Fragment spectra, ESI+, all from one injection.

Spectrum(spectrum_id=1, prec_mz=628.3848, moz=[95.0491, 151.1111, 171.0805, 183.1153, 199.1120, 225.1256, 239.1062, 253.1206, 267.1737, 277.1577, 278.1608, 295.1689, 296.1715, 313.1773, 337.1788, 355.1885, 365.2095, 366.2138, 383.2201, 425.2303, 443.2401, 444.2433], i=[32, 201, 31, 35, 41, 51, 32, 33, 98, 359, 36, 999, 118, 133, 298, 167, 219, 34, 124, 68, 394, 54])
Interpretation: Best ion formula, uncertain: C36H54NO8+. Observed at 12.4 min.
Assigned peaks: 151.1111 C10H15O+; 225.1256 C16H17O+; 267.1737 C19H23O+; 277.1577 C20H21O+; 295.1689 C20H23O2+; 313.1773 C20H25O3+; 337.1788 C22H25O3+; 355.1885 C22H27O4+; 365.2095 C24H29O3+; 383.2201 C24H31O4+; 425.2303 C26H33O5+; 443.2401 C26H35O6+

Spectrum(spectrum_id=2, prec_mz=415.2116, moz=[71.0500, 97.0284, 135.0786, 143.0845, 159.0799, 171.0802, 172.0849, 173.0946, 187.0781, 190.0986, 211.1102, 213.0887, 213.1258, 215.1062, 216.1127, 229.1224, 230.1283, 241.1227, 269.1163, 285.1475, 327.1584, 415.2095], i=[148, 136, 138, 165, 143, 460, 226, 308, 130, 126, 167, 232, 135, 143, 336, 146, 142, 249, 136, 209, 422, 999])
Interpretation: Best ion formula, uncertain: C24H31O6+. Observed at 12.3 min.
Assigned peaks: 97.0284 C5H5O2+; 143.0845 C11H11+; 159.0799 C11H11O+; 171.0802 C12H11O+; 173.0946 C12H13O+; 190.0986 C12H14O2+•; 211.1102 C15H15O+; 213.1258 C15H17O+; 215.1062 C14H15O2+; 216.1127 C14H16O2+•; 230.1283 C15H18O2+•; 269.1163 C17H17O3+; 285.1475 C18H21O3+; 327.1584 C20H23O4+ (loss of C4H8O2); 415.2095 C24H31O6+ (precursor)

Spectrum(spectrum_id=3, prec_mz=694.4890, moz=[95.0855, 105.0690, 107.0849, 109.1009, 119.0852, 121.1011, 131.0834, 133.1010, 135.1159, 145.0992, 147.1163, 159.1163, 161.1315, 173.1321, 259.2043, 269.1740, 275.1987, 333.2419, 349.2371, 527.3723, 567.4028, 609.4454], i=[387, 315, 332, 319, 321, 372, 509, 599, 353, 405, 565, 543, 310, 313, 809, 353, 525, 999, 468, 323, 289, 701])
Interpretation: Low-mass fragments fit 173.1321 C13H17+, 159.1163 C12H15+, 147.1163 C11H15+, 135.1159 C10H15+, 119.0852 C9H11+, 109.1009 C8H13+, 107.0849 C8H11+, 105.0690 C8H9+, 95.0855 C7H11+. Candidate ion formulas, none certain: C39H68NO9+ (86% of fragment height). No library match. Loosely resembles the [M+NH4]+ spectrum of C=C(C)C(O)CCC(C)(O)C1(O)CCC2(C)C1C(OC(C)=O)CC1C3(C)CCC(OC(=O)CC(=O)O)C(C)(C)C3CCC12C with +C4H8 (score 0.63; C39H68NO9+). Observed at 11.9 min.

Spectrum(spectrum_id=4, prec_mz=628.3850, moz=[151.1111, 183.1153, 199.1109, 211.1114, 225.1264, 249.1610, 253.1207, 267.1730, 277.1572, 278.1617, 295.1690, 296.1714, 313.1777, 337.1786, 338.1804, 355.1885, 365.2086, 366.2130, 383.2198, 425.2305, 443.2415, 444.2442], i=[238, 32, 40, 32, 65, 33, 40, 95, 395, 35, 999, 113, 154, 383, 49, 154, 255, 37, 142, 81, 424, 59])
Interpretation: Best ion formula, uncertain: C36H54NO8+. Observed at 12.1 min.
Assigned peaks: 151.1111 C10H15O+; 199.1109 C14H15O+; 225.1264 C16H17O+; 253.1207 C17H17O2+; 267.1730 C19H23O+; 277.1572 C20H21O+; 295.1690 C20H23O2+; 313.1777 C20H25O3+; 337.1786 C22H25O3+; 355.1885 C22H27O4+; 365.2086 C24H29O3+; 383.2198 C24H31O4+; 425.2305 C26H33O5+; 443.2415 C26H35O6+

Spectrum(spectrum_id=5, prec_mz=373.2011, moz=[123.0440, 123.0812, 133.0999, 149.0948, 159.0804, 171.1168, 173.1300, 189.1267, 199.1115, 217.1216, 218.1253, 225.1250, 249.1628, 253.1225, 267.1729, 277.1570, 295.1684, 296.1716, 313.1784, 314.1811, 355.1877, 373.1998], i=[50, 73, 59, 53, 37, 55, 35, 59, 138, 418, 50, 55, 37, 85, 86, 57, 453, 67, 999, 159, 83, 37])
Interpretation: C22H29O5+; most likely C22H28O5 as [M+H]+. No structure assigned. Observed at 12.4 min.
Assigned peaks: 123.0440 C7H7O2+; 149.0948 C10H13O+; 171.1168 C13H15+; 189.1267 C13H17O+; 199.1115 C14H15O+; 217.1216 C14H17O2+; 267.1729 C19H23O+; 277.1570 C20H21O+ (loss of C2H8O4); 295.1684 C20H23O2+ (loss of C2H6O3); 313.1784 C20H25O3+ (loss of C2H4O2); 355.1877 C22H27O4+ (loss of H2O); 373.1998 C22H29O5+ (precursor)

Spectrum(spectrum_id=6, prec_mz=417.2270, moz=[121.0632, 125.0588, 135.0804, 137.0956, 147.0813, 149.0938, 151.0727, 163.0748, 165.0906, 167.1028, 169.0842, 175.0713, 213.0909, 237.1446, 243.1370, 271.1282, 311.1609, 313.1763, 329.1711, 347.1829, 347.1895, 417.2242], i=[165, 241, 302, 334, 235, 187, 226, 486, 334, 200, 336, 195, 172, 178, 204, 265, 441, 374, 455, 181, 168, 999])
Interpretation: Best ion formula, uncertain: C24H33O6+. The call may need more than this one scan. Observed at 11.9 min.

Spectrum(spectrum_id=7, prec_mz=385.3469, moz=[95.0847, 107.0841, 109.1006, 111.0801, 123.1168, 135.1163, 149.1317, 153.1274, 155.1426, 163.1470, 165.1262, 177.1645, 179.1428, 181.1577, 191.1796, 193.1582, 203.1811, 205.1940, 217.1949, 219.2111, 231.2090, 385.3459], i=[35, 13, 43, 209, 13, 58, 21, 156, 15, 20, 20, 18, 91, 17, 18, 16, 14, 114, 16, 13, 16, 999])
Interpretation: Best ion formula, uncertain: C27H45O+. Observed at 12.0 min.
Assigned peaks: 95.0847 C7H11+; 107.0841 C8H11+; 109.1006 C8H13+; 111.0801 C7H11O+; 123.1168 C9H15+; 135.1163 C10H15+; 149.1317 C11H17+; 153.1274 C10H17O+; 155.1426 C10H19O+; 163.1470 C12H19+; 165.1262 C11H17O+; 179.1428 C12H19O+; 181.1577 C12H21O+; 193.1582 C13H21O+; 205.1940 C15H25+; 217.1949 C16H25+; 231.2090 C17H27+; 385.3459 C27H45O+ (precursor)

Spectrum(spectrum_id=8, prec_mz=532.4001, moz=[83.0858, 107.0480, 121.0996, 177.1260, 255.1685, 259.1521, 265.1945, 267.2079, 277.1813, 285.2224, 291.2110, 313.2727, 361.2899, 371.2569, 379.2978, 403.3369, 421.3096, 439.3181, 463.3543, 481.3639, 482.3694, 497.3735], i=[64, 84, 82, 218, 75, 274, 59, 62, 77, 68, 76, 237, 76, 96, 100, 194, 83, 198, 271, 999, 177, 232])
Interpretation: C32H54NO5+; most likely C32H50O5 as [M+NH4]+. No structure assigned. Observed at 12.4 min.

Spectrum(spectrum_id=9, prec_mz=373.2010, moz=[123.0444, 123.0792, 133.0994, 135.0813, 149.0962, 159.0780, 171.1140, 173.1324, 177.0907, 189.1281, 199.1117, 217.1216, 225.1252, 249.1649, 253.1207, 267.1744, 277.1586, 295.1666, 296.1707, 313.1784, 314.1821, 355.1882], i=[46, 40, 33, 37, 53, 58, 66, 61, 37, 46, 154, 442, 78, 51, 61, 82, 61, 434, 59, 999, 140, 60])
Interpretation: C22H29O5+; most likely C22H28O5 as [M+H]+. No structure assigned. Observed at 12.1 min.
Assigned peaks: 123.0792 C8H11O+; 149.0962 C10H13O+; 173.1324 C13H17+; 217.1216 C14H17O2+; 225.1252 C16H17O+; 253.1207 C17H17O2+; 295.1666 C20H23O2+ (loss of C2H6O3); 313.1784 C20H25O3+ (loss of C2H4O2); 355.1882 C22H27O4+ (loss of H2O)

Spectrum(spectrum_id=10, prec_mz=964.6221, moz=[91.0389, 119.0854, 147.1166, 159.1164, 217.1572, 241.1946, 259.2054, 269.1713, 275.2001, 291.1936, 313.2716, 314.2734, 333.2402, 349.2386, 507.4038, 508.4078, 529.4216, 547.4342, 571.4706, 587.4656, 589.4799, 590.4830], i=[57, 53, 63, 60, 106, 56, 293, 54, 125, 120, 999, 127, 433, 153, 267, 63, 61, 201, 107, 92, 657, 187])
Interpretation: Low-mass fragments fit 159.1164 C12H15+, 147.1166 C11H15+, 119.0854 C9H11+, 91.0389 C3H7O3+. No formula scored well. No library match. Observed at 12.4 min.

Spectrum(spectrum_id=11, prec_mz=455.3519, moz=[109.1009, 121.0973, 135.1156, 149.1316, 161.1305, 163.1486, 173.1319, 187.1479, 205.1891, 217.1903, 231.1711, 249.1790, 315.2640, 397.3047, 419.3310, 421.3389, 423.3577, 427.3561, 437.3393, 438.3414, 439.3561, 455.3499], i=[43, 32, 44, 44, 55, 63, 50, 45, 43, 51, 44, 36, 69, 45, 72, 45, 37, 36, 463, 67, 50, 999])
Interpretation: Ion formula C30H47O3+; adduct and structure open. A better scan would help confirm this. Observed at 11.8 min.
Assigned peaks: 109.1009 C8H13+; 135.1156 C10H15+; 149.1316 C11H17+; 173.1319 C13H17+; 187.1479 C14H19+; 427.3561 C29H47O2+ (loss of CO); 437.3393 C30H45O2+ (loss of H2O); 455.3499 C30H47O3+ (precursor)
Chance of each structure: Mangiferonic acid, CC(=CCCC(C)C1CCC2(C)C3CCC4C(C)(C)C(=O)CCC45CC35CCC12C)C(=O)O as [M+H]+, p=0.04; CC(=CCCC(C)C1CCC2(C)C3CCC4C(C)(C)C(=O)CCC4(C)C3=CCC12C)C(=O)O as [M+H]+, p=0.03; 3,4-Secocucurbita-4,24-diene-3,26-dioic acid, CC(=CCCC(C)C1CCC2(C)C3CCC(=C(C)C)C(CCC(=O)O)C3(C)CCC12C)C(=O)O as [M+H-H2O]+, p=0.03; CC1C(=O)CC(=O)C2C1(C)CCC1C2(C)CCC2(C)C3CC(C)(C)CCC3(C)CCC12C=O as [M+H]+, p=0.03; not listed, p=0.87

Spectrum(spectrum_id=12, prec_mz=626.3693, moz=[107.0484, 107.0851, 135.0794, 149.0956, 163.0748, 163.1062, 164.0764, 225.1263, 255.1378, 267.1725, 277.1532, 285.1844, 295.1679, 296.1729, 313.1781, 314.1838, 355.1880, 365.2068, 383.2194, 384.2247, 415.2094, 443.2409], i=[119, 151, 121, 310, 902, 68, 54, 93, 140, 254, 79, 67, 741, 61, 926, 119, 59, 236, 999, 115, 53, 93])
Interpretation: C36H52NO8+; most likely C36H48O8 as [M+NH4]+. No structure assigned. A better scan would help confirm this. Observed at 11.9 min.
Assigned peaks: 107.0484 C7H7O+; 107.0851 C8H11+; 135.0794 C9H11O+; 149.0956 C10H13O+; 163.0748 C10H11O2+; 225.1263 C16H17O+; 255.1378 C17H19O2+; 267.1725 C19H23O+; 285.1844 C19H25O2+; 295.1679 C20H23O2+; 313.1781 C20H25O3+; 355.1880 C22H27O4+; 383.2194 C24H31O4+; 415.2094 C24H31O6+; 443.2409 C26H35O6+

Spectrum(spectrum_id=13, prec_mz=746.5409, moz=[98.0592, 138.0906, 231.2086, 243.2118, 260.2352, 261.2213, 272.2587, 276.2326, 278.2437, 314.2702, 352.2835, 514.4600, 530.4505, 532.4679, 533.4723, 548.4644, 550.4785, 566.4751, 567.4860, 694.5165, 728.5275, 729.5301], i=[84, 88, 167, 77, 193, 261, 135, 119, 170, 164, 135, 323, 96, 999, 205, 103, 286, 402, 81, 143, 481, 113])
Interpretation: C40H76NO11+; most likely C40H75NO11 as [M+H]+. No structure assigned. Observed at 12.2 min.
Assigned peaks: 98.0592 C5H8NO+; 138.0906 C8H12NO+; 231.2086 C17H27+; 260.2352 C18H30N+; 352.2835 C21H38NO3+; 532.4679 C34H62NO3+; 548.4644 C34H62NO4+; 550.4785 C34H64NO4+; 566.4751 C34H64NO5+; 728.5275 C40H74NO10+ (loss of H2O)

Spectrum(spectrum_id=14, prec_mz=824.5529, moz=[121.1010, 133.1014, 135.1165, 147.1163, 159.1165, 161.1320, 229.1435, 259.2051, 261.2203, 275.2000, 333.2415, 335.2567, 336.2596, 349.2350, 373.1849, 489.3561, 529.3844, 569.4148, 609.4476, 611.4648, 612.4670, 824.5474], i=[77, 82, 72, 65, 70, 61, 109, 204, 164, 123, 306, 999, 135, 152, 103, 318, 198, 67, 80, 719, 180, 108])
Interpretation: Low-mass fragments fit 159.1165 C12H15+, 147.1163 C11H15+, 135.1165 C10H15+. No formula scored well. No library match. Observed at 12.4 min.

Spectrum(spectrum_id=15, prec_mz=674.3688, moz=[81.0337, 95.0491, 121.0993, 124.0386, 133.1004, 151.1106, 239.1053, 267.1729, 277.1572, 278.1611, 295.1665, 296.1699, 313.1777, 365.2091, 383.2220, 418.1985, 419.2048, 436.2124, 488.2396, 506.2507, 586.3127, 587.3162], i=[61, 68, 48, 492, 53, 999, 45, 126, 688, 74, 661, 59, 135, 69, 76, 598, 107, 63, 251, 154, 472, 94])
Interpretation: Best ion formula, uncertain: C40H52NO8+. Observed at 12.2 min.
Assigned peaks: 81.0337 C5H5O+; 95.0491 C6H7O+; 151.1106 C10H15O+; 239.1053 C16H15O2+; 267.1729 C19H23O+; 277.1572 C20H21O+; 295.1665 C20H23O2+; 313.1777 C20H25O3+; 365.2091 C24H29O3+; 418.1985 C26H28NO4+; 488.2396 C30H34NO5+; 506.2507 C30H36NO6+; 586.3127 C36H44NO6+ (loss of C4H8O2)

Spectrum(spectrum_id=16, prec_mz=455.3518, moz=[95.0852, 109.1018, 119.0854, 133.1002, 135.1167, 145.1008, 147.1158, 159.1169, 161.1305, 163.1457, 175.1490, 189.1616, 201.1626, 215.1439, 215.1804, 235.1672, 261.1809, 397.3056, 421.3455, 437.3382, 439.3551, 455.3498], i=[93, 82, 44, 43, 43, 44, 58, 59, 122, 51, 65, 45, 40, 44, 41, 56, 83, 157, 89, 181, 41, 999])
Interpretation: Ion formula C30H47O3+; adduct and structure open. Observed at 12.1 min.

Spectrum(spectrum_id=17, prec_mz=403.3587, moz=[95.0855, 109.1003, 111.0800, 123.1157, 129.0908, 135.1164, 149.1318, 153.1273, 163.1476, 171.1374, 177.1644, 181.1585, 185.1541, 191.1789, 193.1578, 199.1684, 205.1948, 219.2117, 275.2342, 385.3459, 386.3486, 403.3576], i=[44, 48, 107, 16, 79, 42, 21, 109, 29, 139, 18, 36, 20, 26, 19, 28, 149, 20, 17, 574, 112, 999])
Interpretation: Neutral losses: H2O to 385.3459. Low-mass fragments fit 171.1374 C10H19O2+, 153.1273 C10H17O+, 135.1164 C10H15+, 129.0908 C7H13O2+, 111.0800 C7H11O+, 109.1003 C8H13+, 95.0855 C7H11+. No formula scored well. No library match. Observed at 12.0 min.

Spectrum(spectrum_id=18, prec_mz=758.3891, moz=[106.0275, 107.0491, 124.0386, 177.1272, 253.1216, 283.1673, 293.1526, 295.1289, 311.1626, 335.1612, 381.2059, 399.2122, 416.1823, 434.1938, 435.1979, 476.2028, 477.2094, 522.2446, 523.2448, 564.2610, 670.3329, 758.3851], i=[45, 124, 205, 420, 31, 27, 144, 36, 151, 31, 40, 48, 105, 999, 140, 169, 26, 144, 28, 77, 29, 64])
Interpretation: Low-mass fragments fit 124.0386 C6H6NO2+, 107.0491 C7H7O+. No formula scored well. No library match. Observed at 11.9 min.

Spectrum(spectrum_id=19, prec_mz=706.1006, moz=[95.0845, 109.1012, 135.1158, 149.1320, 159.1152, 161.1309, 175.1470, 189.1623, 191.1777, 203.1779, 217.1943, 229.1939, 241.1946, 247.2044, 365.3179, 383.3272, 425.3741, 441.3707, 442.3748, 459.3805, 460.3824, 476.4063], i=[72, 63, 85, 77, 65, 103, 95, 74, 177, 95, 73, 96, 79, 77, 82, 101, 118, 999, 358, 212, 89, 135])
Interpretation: Low-mass fragments fit 159.1152 C12H15+, 149.1320 C11H17+, 135.1158 C10H15+, 109.1012 C8H13+, 95.0845 C7H11+. No formula scored well. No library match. Observed at 12.2 min.

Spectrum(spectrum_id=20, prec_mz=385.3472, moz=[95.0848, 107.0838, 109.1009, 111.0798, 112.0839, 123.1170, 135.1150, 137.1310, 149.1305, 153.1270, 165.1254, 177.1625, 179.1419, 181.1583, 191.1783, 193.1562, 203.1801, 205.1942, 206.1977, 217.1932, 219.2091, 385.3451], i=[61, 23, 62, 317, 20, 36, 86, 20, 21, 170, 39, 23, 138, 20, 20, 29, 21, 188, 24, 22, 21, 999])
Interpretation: Best ion formula, uncertain: C27H45O+. Observed at 12.0 min.
Assigned peaks: 95.0848 C7H11+; 109.1009 C8H13+; 111.0798 C7H11O+; 123.1170 C9H15+; 137.1310 C10H17+; 153.1270 C10H17O+; 177.1625 C13H21+; 179.1419 C12H19O+; 181.1583 C12H21O+; 191.1783 C14H23+; 205.1942 C15H25+; 217.1932 C16H25+; 219.2091 C16H27+; 385.3451 C27H45O+ (precursor)

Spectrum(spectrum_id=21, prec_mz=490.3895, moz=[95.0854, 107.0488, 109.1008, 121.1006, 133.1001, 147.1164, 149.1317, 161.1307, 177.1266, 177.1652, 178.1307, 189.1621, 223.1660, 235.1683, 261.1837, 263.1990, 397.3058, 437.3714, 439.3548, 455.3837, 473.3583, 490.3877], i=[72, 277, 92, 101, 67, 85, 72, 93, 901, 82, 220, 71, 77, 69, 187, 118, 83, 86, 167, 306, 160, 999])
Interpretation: Best ion formula, uncertain: C30H52NO4+. Observed at 12.4 min.
Assigned peaks: 95.0854 C7H11+; 107.0488 C7H7O+; 109.1008 C8H13+; 147.1164 C11H15+; 149.1317 C11H17+; 177.1266 C12H17O+; 189.1621 C14H21+; 235.1683 C15H23O2+; 261.1837 C17H25O2+; 263.1990 C17H27O2+; 473.3583 C30H49O4+ (loss of NH3); 490.3877 C30H52NO4+ (precursor)

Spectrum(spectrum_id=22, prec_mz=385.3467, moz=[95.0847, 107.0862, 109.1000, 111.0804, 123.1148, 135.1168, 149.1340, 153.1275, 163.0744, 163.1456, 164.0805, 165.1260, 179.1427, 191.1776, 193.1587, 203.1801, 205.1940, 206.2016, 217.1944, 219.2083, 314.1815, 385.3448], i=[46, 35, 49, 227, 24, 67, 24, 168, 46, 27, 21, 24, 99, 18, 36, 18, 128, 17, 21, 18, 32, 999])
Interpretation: Best ion formula, uncertain: C27H45O+. Observed at 12.1 min.
Assigned peaks: 95.0847 C7H11+; 109.1000 C8H13+; 111.0804 C7H11O+; 135.1168 C10H15+; 153.1275 C10H17O+; 165.1260 C11H17O+; 179.1427 C12H19O+; 191.1776 C14H23+; 205.1940 C15H25+; 217.1944 C16H25+; 385.3448 C27H45O+ (precursor)

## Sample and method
Source: Euphorbia amygdaloides
Mass spectrometer: Maxis II q-TOF
Preparation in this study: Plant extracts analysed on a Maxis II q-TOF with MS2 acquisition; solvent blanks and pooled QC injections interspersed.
Project: Various plant parts
